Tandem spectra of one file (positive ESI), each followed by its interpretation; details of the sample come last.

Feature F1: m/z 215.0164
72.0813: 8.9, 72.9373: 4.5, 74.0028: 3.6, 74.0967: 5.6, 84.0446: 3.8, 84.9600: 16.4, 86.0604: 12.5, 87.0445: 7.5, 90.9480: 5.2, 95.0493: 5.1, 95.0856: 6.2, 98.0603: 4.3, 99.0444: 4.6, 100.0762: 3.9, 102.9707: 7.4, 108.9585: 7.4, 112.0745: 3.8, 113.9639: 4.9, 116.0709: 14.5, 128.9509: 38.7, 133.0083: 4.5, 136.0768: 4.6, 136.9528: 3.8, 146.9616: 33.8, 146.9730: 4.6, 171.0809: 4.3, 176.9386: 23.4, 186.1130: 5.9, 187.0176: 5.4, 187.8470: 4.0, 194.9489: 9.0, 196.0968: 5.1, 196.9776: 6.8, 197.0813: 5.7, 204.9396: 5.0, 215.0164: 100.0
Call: Likely inorganic or metal-containing ion. Estimated probability 0.80. RT = 224 s

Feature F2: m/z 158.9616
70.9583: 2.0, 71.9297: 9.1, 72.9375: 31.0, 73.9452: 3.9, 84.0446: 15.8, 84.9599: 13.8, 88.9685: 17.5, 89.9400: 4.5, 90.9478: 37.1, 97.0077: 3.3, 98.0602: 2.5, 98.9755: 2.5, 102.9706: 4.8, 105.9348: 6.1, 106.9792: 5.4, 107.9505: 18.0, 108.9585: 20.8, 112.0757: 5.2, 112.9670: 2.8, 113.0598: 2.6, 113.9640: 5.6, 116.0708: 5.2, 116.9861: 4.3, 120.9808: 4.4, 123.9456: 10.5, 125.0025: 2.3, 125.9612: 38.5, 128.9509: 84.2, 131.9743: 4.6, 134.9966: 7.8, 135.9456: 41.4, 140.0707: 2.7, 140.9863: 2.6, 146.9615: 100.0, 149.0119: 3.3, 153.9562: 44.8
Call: Likely inorganic or metal-containing ion. Estimated probability 0.80. RT = 226 s

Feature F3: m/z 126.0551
70.0655: 5.8 C4H8N+ (loss of C2O2), 71.0496: 11.4 C4H7O+ (loss of C2HNO), 71.9522: 1.8, 80.0498: 20.0 C5H6N+ (loss of CH2O2), 81.0338: 23.8 C5H5O+ (loss of CH3NO), 82.0656: 4.3 C5H8N+ (loss of CO2), 83.0131: 1.7, 83.0494: 3.0, 84.0447: 16.3 C4H6NO+ (loss of C2H2O), 84.0809: 2.6, 84.9599: 91.4, 85.0286: 2.8, 96.0447: 1.0, 98.0602: 14.1 C5H8NO+ (loss of CO), 98.0966: 1.8, 99.0442: 19.5 C5H7O2+ (loss of HCN), 102.9482: 2.0, 102.9704: 36.6, 107.9504: 3.8, 108.0445: 48.9 C6H6NO+ (loss of H2O), 108.0810: 2.0, 109.0286: 25.8 C6H5O2+ (loss of NH3), 116.9722: 1.8, 120.9810: 48.1, 126.0552: 100.0 C6H8NO2+ precursor
Call: Likely formula C6H7NO2 ([M+H]+, ion C6H8NO2+). Estimated probability 0.71. RT = 228 s.
Chance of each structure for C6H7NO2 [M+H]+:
0.10 4-Aminocatechol, Nc1ccc(O)c(O)c1
0.05 aminohydroquinone, Nc1cc(O)ccc1O
0.85 not listed

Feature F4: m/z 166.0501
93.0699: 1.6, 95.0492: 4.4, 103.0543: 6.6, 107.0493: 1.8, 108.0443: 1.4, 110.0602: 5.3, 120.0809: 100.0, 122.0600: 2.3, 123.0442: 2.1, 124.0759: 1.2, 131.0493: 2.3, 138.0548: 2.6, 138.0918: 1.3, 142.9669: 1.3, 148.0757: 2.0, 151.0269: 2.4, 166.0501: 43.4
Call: Ion formula C8H8NO3+; adduct and structure open. A better scan would help confirm this. Much of the strong signal is not assigned to this ion. RT = 229 s

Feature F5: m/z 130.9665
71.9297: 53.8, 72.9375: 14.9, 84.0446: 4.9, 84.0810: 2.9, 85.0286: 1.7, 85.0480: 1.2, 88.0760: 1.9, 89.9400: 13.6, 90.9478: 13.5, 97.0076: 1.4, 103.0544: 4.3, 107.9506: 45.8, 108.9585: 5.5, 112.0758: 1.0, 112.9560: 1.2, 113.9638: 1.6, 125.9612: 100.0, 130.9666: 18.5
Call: Likely inorganic or metal-containing ion. Estimated probability 0.80. RT = 233 s

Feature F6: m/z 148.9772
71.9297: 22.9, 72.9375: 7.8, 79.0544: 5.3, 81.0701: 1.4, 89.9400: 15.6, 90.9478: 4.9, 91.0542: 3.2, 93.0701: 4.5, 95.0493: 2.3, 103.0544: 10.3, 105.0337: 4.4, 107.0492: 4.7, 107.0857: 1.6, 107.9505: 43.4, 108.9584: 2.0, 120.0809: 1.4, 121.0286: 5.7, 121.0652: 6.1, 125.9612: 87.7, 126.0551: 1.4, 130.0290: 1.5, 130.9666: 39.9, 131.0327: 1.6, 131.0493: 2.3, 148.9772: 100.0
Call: Likely iron adduct ion: FeC2H7NO3+. Estimated probability 0.97. RT = 237 s

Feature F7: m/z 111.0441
70.9422: 3.1, 71.9522: 1.3, 82.0418: 2.7, 82.0527: 5.6, 82.0652: 2.2, 83.0494: 96.2 C5H7O+ (loss of CO), 85.0286: 2.7, 88.0043: 1.4, 88.9526: 1.1, 91.0545: 1.2, 93.0335: 4.6 C6H5O+ (loss of H2O), 93.0701: 2.5, 94.0287: 1.2, 95.0494: 1.0, 97.0096: 2.6, 101.0253: 2.4, 106.0041: 5.1, 106.9629: 1.4, 111.0443: 100.0 C6H7O2+ precursor
Call: Likely formula C6H6O2 ([M+H]+, ion C6H7O2+). Estimated probability 0.82. RT = 239 s.
Chance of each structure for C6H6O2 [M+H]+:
0.09 Hydroquinone, Oc1ccc(O)cc1
0.06 Resorcinol, Oc1cccc(O)c1
0.06 Catechol, Oc1ccccc1O
0.04 5-Methylfurfural, Cc1ccc(C=O)o1
0.75 not listed

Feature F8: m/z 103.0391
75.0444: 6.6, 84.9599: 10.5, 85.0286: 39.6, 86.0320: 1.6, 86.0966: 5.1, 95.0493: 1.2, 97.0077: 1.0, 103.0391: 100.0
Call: Losses from the precursor: H2O to 85.0286, CO to 75.0444. Small ions: 85.0286 C4H5O2+, 75.0444 C3H7O2+. RT = 240 s

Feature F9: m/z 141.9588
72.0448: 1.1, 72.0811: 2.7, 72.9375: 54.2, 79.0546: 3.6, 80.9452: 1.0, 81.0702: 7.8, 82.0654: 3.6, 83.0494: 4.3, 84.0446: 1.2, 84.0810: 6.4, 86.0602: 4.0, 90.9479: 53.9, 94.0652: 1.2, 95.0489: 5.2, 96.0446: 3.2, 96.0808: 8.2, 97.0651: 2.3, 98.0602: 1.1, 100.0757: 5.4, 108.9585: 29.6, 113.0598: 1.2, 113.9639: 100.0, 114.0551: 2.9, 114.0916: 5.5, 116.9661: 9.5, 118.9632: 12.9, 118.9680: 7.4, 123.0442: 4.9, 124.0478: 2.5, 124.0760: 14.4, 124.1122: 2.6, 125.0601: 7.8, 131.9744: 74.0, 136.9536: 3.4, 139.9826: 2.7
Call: Likely inorganic or metal-containing ion. Estimated probability 0.80. RT = 242 s

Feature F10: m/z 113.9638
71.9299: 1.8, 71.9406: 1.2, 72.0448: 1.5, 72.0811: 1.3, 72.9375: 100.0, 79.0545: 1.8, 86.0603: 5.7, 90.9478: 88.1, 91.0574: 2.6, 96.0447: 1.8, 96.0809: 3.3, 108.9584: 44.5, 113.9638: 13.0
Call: Likely iron adduct ion: FeC2H4NO+. Estimated probability 0.97. RT = 244 s

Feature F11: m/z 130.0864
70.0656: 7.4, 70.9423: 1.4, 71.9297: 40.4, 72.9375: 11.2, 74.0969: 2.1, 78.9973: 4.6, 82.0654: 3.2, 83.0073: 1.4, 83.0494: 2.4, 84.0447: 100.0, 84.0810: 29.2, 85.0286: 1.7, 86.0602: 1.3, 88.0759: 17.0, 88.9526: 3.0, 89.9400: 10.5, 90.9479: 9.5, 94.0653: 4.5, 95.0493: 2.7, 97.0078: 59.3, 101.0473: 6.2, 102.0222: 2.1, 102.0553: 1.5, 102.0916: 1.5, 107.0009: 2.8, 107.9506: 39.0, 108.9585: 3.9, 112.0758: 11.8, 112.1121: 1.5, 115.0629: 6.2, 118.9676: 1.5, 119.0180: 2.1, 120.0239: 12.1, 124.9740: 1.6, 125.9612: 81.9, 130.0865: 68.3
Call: Likely formula C6H11NO2 ([M+H]+, ion C6H12NO2+). Much of the strong signal is not assigned to this ion. RT = 248 s

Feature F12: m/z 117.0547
70.0656: 1.3, 71.0132: 5.0 C3H3O2+ (loss of C2H6O), 71.0495: 100.0 C4H7O+ (loss of CH2O2), 71.9297: 4.9, 72.9374: 11.6, 73.0288: 47.6 C3H5O2+ (loss of C2H4O), 74.9379: 1.8, 75.0446: 3.4, 75.9357: 1.9, 76.9333: 6.0, 77.0420: 1.5, 80.9452: 5.2, 81.0338: 16.9 C5H5O+ (loss of 2 H2O), 83.0072: 1.4, 87.0443: 3.5, 90.9478: 12.9, 91.0544: 1.6, 92.9482: 2.1, 93.0367: 2.2, 93.9460: 1.6, 93.9560: 1.4, 94.0360: 3.4, 94.9437: 7.3, 97.0078: 5.9, 98.9556: 1.5, 98.9615: 1.5, 98.9843: 64.8, 99.0442: 71.2 C5H7O2+ (loss of H2O), 100.1127: 1.2, 107.0521: 1.2, 107.9505: 1.7, 108.9583: 7.0, 111.9568: 5.0, 112.9541: 1.7, 115.0544: 8.4, 117.0548: 45.4 C5H9O3+ precursor
Call: Likely formula C5H8O3 ([M+H]+, ion C5H9O3+). Estimated probability 0.73. RT = 250 s

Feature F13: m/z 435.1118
85.0284: 1.7, 132.9181: 1.0, 178.9281: 1.0, 185.0428: 13.6 C6H10NaO5+, 198.8839: 1.1, 203.0528: 22.3 C6H12NaO6+, 229.0690: 16.9 C8H14NaO6+, 231.0476: 4.2 C7H12NaO7+, 273.0580: 6.2 C9H14NaO8+ (loss of C6H10O5), 287.9644: 1.1, 347.0953: 8.7 C12H20NaO10+ (loss of C3H4O3), 391.1219: 92.0 C14H24NaO11+ (loss of CO2), 407.1158: 4.4 C14H24NaO12+ (loss of CO), 435.1116: 100.0 C15H24NaO13+ precursor
Call: Likely formula C15H24O13 ([M+Na]+, ion C15H24NaO13+). Likely class: Organooxygen compounds. Estimated probability 0.88. RT = 251 s

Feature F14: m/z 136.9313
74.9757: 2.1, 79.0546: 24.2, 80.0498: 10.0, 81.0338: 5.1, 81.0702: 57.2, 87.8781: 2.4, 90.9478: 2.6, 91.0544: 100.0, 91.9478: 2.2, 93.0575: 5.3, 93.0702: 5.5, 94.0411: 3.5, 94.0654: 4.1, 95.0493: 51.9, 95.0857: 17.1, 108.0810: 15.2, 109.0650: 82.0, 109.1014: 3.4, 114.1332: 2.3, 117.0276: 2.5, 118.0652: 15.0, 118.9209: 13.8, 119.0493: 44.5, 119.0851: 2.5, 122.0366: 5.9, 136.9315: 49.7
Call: Losses from the precursor: H2O to 118.9209. RT = 251 s

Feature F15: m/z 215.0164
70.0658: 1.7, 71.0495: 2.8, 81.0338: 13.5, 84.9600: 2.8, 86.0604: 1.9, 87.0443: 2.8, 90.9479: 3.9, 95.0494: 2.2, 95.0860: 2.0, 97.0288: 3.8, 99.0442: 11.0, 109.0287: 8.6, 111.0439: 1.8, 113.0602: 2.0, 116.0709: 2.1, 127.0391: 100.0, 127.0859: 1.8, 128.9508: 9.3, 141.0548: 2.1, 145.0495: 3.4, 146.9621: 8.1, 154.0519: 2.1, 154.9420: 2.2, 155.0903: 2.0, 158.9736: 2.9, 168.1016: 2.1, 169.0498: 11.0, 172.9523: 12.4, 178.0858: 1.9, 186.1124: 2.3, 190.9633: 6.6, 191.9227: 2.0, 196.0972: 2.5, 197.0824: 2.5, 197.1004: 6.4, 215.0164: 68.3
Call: Best ion formula, uncertain: C6H8NaO7+. Estimated probability 0.56. RT = 254 s.
Chance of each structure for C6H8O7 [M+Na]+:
0.25 Citric acid, O=C(O)CC(O)(CC(=O)O)C(=O)O
0.04 Glucaro-1,4-lactone, O=C1OC(C(O)C(=O)O)C(O)C1O
0.71 not listed

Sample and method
Study organism: Solanum lycopersicum
MS platform: Q Exactive
Material: soil
Extract: methanol-water (1:1)
Method: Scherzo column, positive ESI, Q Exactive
Data set: Tomato Endophyte Positive Mode
Tags: Tomato, Endophyte
